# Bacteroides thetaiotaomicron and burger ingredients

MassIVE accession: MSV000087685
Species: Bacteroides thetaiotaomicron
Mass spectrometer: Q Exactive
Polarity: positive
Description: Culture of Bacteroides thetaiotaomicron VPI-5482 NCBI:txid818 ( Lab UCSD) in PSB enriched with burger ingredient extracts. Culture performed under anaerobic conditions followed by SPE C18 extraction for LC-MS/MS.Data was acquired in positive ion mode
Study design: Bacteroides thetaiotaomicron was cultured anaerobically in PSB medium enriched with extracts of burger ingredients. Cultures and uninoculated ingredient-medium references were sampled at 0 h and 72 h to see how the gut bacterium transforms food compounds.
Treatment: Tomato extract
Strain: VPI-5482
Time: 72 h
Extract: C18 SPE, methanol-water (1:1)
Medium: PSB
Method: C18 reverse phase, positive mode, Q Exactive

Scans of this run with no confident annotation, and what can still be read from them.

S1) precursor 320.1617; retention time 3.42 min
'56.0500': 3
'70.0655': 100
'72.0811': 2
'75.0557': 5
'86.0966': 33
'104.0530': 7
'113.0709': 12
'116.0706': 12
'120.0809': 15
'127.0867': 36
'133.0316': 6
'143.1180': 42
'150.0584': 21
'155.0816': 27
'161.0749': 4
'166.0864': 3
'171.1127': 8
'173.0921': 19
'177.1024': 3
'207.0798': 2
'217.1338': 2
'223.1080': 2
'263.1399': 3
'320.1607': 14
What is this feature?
Ion C16H22N3O4+, likely [M+H]+ of C16H21N3O4; structure open. (p = 0.71).
Peak assignments: 70.0655 = C4H8N+; 75.0557 = C2H7N2O+; 86.0966 = C5H12N+; 113.0709 = C5H9N2O+; 116.0706 = C5H10NO2+; 120.0809 = C8H10N+; 127.0867 = C6H11N2O+; 143.1180 = C7H15N2O+; 155.0816 = C7H11N2O2+; 171.1127 = C8H15N2O2+; 173.0921 = C7H13N2O3+; 320.1607 = C16H22N3O4+ (precursor)
Ranked candidates for C16H21N3O4 [M+H]+: Pro-Gly-Phe, O=C(CNC(=O)C1CCCN1)NC(Cc1ccccc1)C(=O)O (14%); Phe-Pro-Gly, NC(Cc1ccccc1)C(=O)N1CCCC1C(=O)NCC(=O)O (8%); Gly-Pro-Phe, NCC(=O)N1CCCC1C(=O)NC(Cc1ccccc1)C(=O)O (6%); other (72%)

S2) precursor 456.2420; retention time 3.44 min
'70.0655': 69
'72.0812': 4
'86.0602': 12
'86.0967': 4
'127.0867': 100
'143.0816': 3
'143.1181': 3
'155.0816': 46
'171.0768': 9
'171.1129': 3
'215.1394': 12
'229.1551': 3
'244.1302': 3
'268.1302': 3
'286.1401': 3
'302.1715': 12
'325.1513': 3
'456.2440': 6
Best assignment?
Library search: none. No confident formula. Small ions: 171.0768 C7H11N2O3+, 155.0816 C7H11N2O2+, 127.0867 C6H11N2O+, 86.0602 C4H8NO+, 70.0655 C4H8N+. Commonly read as 70.0655 (proline immonium), though other structures fit.

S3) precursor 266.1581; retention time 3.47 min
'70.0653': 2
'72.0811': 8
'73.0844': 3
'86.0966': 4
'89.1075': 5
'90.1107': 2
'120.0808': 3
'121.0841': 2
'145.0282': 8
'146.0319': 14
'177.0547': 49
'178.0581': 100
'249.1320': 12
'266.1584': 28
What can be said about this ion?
Best ion formula, uncertain: C14H21N2O3+. What was isolated is the M+1 isotope of that ion.
